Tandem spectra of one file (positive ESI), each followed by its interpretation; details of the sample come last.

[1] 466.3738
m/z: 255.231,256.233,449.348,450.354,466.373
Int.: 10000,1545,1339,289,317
annotation: C16H31O2+,-,-,-,precursor
Tentatively CCCCCCCCCCCCCC(=O)OCCOCCOCCOCCOCCO or a related isomer (C24H48O7, [M+NH4]+). Likely class: Fatty Acyls. Estimated probability 0.67. RT 7.0 min.
Chance of each structure for C24H48O7 [M+NH4]+: CCCCCCCCCCCCCC(=O)OCCOCCOCCOCCOCCO, p=0.67; other, p=0.33

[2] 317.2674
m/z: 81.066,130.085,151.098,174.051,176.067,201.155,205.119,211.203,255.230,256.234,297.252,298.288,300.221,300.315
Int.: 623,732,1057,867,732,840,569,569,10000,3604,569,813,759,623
annotation: -,-,-,-,-,-,-,C14H27O+ loss of C4H10O3,C16H31O2+ loss of C2H6O2,-,-,-,-,-
Likely 2-(2-hydroxyethoxy)ethyl tetradecanoate, CCCCCCCCCCCCCC(=O)OCCOCCO or a close isomer (C18H36O4, [M+H]+). Likely class: Fatty Acyls. This scan alone may not settle the call. Estimated probability 0.70. RT 7.1 min.
Chance of each structure for C18H36O4 [M+H]+: 2-(2-hydroxyethoxy)ethyl tetradecanoate, CCCCCCCCCCCCCC(=O)OCCOCCO, p=0.70; other, p=0.30

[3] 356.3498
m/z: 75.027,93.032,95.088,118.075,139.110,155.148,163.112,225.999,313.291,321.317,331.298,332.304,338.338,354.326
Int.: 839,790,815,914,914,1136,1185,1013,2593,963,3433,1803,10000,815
Tentative composition C22H46NO2+. RT 7.1 min.

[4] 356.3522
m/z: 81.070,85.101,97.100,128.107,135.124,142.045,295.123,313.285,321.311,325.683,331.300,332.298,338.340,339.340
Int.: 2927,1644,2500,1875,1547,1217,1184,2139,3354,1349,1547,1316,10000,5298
annotation: C6H9+,C6H13+,C7H13+,C7H14NO+,-,-,-,-,C22H41O+ loss of H2O + NH3,-,-,-,C22H44NO+ loss of H2O,-
Tentative composition C22H46NO2+. Estimated probability 0.83. RT 7.2 min.

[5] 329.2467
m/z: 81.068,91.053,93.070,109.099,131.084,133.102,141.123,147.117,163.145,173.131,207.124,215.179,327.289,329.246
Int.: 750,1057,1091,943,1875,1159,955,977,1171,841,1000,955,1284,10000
The ion is C22H33O2+. RT 7.2 min.

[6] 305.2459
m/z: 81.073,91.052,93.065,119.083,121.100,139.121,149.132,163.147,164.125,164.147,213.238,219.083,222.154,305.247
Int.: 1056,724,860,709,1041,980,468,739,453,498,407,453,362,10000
Tentative composition C20H33O2+. RT 7.2 min.

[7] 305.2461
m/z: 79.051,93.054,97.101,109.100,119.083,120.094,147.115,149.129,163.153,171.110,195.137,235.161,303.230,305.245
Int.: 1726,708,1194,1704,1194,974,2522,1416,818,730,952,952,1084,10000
Tentative composition C20H33O2+. RT 7.2 min.

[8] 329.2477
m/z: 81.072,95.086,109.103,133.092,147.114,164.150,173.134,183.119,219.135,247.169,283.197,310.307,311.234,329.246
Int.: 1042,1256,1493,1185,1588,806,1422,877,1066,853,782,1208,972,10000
Tentative composition C22H33O2+. RT 7.2 min.

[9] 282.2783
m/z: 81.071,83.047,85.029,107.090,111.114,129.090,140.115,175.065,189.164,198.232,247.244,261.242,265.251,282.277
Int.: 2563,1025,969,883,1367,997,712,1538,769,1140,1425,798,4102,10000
Tentative composition C18H36NO+. RT 7.3 min.

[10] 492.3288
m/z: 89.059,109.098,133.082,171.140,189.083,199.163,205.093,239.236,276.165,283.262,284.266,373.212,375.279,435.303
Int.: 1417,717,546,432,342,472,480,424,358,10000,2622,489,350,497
annotation: -,-,-,-,-,-,-,C16H31O+,-,C18H35O2+,-,-,-,C26H43O5+ loss of C2H3NO
Tentative composition C28H46NO6+. This scan alone may not settle the call. Estimated probability 0.70. RT 7.4 min.

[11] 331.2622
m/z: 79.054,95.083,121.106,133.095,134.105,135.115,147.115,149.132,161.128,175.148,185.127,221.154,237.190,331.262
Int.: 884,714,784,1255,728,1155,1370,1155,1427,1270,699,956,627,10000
The ion is C22H35O2+. RT 7.4 min.

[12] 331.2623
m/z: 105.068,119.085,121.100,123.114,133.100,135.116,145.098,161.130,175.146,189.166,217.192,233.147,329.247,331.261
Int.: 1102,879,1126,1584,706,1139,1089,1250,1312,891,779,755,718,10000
The ion is C22H35O2+. RT 7.4 min.

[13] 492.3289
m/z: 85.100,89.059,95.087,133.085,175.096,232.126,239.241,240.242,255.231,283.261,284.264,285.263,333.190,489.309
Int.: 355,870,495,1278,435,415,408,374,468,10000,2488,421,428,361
annotation: -,-,-,-,C8H15O4+,-,-,-,C16H31O2+,C18H35O2+,-,-,-,-
Tentative composition C28H46NO6+. This scan alone may not settle the call. Estimated probability 0.82. RT 7.4 min.

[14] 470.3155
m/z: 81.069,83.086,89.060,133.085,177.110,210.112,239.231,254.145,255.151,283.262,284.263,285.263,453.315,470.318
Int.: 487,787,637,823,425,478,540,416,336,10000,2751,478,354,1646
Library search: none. No confident formula. Fragments with one fitting formula: 89.060 C4H9O2+, 83.086 C6H11+. RT 7.4 min.

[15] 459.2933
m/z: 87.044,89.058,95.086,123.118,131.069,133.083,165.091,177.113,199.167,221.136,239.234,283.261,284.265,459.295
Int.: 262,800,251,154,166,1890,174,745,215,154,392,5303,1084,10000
annotation: C4H7O2+,C4H9O2+,C7H11+,-,-,-,-,-,C12H23O2+,-,C16H31O+,C18H35O2+ loss of C6H8O6,-,precursor
Tentative composition C24H43O8+. This scan alone may not settle the call. Estimated probability 0.80. RT 7.4 min.

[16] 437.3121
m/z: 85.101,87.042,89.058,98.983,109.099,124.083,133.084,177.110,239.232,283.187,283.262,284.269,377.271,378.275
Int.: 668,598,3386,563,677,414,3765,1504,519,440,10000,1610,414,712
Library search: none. No confident formula. Fragments with one fitting formula: 89.058 C4H9O2+, 87.042 C4H7O2+, 85.101 C6H13+. Commonly read as 89.058 (polyethylene glycol unit), though other structures fit. RT 7.4 min.

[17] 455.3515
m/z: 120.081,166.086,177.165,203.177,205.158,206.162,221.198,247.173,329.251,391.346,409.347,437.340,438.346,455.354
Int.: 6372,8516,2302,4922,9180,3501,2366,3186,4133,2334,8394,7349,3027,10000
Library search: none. No confident formula. Precursor loses H2O to 437.340, CH2O2 to 409.347. Fragments with one fitting formula: 120.081 C8H10N+. Commonly read as 120.081 (phenylalanine immonium), though other structures fit. RT 7.4 min.

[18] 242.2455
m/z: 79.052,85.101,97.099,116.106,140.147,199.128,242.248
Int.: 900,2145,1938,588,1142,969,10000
annotation: C6H7+ loss of C9H25NO,C6H13+ loss of C9H19NO,C7H13+ loss of C8H19NO,C6H14NO+ loss of C9H18,-,-,precursor
Tentative composition C15H32NO+. Estimated probability 0.51. RT 7.6 min.
Chance of each structure for C15H31NO [M+H]+: N-tridecylacetamide, CCCCCCCCCCCCCNC(C)=O, p=0.20; CC(C)CC(C)OCCNC1CCC(C)CC1, p=0.04; 6-Acetamidotridecane, CCCCCCCC(CCCCC)NC(C)=O, p=0.03; other, p=0.73

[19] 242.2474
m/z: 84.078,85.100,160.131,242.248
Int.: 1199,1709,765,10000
Tentative composition C15H32NO+. RT 7.6 min.

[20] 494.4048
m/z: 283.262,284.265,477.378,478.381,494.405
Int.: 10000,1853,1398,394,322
The ion is C26H56NO7+. Some main peaks are unassigned, so the spectrum may be mixed. RT 7.6 min.

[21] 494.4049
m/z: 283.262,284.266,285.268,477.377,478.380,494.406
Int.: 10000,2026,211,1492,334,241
The ion is C26H56NO7+. Some main peaks are unassigned, so the spectrum may be mixed. RT 7.6 min.

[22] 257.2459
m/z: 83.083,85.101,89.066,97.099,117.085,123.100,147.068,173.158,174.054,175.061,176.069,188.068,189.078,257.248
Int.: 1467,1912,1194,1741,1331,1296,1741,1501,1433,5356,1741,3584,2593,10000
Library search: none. No confident formula. Fragments with one fitting formula: 85.101 C6H13+. RT 7.6 min.

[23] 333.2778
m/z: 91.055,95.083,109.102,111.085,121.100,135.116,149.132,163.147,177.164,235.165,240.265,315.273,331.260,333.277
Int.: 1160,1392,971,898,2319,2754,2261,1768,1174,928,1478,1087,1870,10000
The ion is C22H37O2+. RT 7.7 min.

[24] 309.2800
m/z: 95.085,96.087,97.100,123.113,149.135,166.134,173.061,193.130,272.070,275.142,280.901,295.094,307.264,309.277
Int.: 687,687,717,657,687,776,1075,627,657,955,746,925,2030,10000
Tentative composition C20H37O2+. This scan alone may not settle the call. RT 7.7 min.

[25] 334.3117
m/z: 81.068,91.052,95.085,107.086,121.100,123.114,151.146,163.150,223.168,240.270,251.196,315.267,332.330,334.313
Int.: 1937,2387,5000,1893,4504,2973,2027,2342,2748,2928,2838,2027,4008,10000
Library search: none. No confident formula. Fragments with one fitting formula: 121.100 C9H13+, 107.086 C8H11+, 95.085 C7H11+. RT 7.8 min.

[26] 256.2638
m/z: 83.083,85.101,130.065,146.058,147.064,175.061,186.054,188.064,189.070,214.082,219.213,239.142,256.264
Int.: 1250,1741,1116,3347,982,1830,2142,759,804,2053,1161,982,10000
Tentative composition C16H34NO+. This scan alone may not settle the call. RT 7.8 min.

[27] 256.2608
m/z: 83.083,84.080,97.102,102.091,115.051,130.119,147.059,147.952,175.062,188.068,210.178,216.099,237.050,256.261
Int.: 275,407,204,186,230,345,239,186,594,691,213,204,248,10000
The ion is C16H34NO+. This scan alone may not settle the call. RT 7.8 min.

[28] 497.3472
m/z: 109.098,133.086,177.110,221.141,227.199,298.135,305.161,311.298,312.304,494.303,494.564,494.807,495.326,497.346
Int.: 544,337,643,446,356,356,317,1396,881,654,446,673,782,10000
Tentative composition C28H49O7+. This scan alone may not settle the call. RT 7.9 min.

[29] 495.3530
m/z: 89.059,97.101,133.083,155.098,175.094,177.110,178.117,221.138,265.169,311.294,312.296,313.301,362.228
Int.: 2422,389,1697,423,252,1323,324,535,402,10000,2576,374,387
annotation: -,-,-,-,-,-,-,-,-,C20H39O2+ loss of C4H13N2O4P,-,-,-
Tentative composition C24H52N2O6P+. This scan alone may not settle the call. Estimated probability 0.81. RT 7.9 min.

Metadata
Source: Homo sapiens
Instrument: maXis
Study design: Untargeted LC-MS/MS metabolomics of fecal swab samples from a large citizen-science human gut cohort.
Clinical group: healthy
Material: feces
Extract: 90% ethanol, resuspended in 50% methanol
Study: AmericanGut3K dataset
